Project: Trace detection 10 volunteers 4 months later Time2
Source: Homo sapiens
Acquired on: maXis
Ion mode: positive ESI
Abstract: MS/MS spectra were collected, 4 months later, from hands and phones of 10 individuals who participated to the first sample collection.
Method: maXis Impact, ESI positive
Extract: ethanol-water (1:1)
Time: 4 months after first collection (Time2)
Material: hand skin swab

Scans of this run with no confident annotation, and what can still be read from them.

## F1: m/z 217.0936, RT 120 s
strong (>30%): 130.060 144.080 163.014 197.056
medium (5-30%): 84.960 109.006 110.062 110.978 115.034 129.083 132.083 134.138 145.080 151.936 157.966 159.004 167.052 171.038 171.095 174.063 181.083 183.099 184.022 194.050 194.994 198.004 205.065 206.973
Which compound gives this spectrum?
Ion formula probably C12H13N2O2+. This scan alone may not settle the call. Much of the strong signal is not assigned to this ion.

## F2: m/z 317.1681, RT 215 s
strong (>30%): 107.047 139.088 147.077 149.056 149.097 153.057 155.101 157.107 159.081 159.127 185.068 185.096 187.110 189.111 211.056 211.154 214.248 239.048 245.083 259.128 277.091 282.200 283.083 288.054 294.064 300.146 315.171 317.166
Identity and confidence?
Ion formula probably C14H25N2O6+. The call may need more than this one scan.

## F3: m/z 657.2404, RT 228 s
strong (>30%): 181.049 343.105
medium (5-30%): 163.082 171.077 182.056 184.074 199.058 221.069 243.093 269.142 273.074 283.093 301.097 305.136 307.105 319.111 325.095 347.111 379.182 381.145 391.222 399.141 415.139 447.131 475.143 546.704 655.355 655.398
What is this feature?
Ion formula probably C30H41O16+.
Peak assignments: 475.143 C20H27O13+; 399.141 C22H23O7+; 391.222 C26H31O3+; 347.111 C18H19O7+; 343.105 C15H19O9+; 325.095 C15H17O8+; 319.111 C24H15O+; 307.105 C12H19O9+; 301.097 C24H13+; 273.074 C15H13O5+; 199.058 C9H11O5+; 181.049 C9H9O4+

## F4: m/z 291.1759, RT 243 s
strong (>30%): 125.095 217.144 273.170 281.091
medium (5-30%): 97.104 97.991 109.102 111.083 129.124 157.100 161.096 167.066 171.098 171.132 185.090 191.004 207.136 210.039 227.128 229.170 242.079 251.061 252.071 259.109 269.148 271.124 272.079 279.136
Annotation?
Ion formula probably C14H27O6+. This scan alone may not settle the call. Much of the strong signal is not assigned to this ion.

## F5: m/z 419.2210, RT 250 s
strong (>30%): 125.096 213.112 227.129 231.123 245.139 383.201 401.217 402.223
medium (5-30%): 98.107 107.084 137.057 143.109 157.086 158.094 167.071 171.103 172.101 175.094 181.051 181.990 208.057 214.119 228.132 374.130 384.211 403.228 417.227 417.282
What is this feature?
Ion formula probably C20H35O9+.
Peak assignments: 401.217 C20H33O8+; 245.139 C12H21O5+; 231.123 C11H19O5+; 227.129 C12H19O4+; 213.112 C11H17O4+; 181.051 C9H9O4+; 171.103 C9H15O3+; 167.071 C9H11O3+; 157.086 C8H13O3+; 125.096 C8H13O+; 107.084 C8H11+

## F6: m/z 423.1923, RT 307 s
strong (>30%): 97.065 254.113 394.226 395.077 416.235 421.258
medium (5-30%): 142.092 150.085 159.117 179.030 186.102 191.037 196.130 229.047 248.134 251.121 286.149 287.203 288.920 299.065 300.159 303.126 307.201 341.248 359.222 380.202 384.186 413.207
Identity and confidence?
Ion formula probably C20H32NaO8+. Another ion of the same compound would help confirm this.

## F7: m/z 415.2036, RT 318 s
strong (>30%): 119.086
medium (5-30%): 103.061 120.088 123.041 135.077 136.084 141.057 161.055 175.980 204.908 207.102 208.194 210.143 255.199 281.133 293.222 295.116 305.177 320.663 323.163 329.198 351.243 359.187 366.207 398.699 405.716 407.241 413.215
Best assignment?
Ion formula probably C22H32NaO6+. This scan alone may not settle the call.
Candidates for C22H32O6 [M+Na]+, with the chance of each: 11% CC(=O)OCC(=CC(=O)O)CCC1C(C=O)=CC(O)C2C(C)(C)CCCC12C; 89% not listed
Peak assignments: 359.187 C21H27O5+; 329.198 C17H29O6+; 305.177 C18H25O4+; 281.133 C13H22NaO5+; 207.102 C12H15O3+; 161.055 C8H10NaO2+; 135.077 C7H12NaO+; 123.041 C5H8NaO2+; 119.086 C9H11+

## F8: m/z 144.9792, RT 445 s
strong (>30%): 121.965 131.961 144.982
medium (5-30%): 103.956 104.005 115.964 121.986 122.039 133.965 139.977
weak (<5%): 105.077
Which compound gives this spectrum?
Likely inorganic or metal-containing ion.

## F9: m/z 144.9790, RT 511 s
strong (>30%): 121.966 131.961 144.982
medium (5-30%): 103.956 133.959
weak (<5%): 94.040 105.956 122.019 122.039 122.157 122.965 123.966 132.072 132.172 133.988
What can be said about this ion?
Likely inorganic or metal-containing ion.

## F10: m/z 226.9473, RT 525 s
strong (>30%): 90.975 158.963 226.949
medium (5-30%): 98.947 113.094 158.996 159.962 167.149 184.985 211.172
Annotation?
Likely inorganic or metal-containing ion. This scan alone may not settle the call.

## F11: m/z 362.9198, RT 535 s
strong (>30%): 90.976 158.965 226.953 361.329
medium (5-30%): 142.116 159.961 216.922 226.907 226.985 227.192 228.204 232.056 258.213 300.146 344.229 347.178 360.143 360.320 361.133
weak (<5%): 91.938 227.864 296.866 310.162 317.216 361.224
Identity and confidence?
Likely inorganic or metal-containing ion. This scan alone may not settle the call.

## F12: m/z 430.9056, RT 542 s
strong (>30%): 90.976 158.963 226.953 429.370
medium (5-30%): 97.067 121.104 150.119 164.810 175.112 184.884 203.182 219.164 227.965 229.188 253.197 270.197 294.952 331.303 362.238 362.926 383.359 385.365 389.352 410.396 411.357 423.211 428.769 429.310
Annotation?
Likely inorganic or metal-containing ion. This scan alone may not settle the call.

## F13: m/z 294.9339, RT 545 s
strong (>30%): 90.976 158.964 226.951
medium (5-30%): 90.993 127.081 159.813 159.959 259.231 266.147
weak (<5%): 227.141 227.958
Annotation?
Likely inorganic or metal-containing ion.

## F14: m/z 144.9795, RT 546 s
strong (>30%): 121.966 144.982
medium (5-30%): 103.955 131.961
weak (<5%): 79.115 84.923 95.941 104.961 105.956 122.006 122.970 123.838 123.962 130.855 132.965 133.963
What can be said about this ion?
Likely inorganic or metal-containing ion.

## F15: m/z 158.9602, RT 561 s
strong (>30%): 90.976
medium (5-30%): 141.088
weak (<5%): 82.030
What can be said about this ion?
Likely inorganic or metal-containing ion. This scan alone may not settle the call.

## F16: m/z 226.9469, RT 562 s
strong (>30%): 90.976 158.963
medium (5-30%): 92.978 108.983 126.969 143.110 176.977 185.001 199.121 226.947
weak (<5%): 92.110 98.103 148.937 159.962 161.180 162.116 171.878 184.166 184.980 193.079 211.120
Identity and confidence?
Likely inorganic or metal-containing ion. This scan alone may not settle the call.

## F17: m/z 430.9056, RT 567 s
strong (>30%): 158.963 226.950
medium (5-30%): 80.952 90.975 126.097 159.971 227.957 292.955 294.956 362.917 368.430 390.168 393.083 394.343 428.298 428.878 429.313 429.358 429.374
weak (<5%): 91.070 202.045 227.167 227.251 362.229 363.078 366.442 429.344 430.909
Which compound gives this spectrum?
Likely inorganic or metal-containing ion.

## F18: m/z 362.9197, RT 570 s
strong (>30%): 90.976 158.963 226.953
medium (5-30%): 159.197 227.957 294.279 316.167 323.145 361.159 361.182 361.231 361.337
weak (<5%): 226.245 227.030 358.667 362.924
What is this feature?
Likely inorganic or metal-containing ion.

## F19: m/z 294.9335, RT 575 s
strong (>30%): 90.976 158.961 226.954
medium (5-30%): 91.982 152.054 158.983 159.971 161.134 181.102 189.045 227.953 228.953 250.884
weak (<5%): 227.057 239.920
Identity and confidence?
Likely inorganic or metal-containing ion.
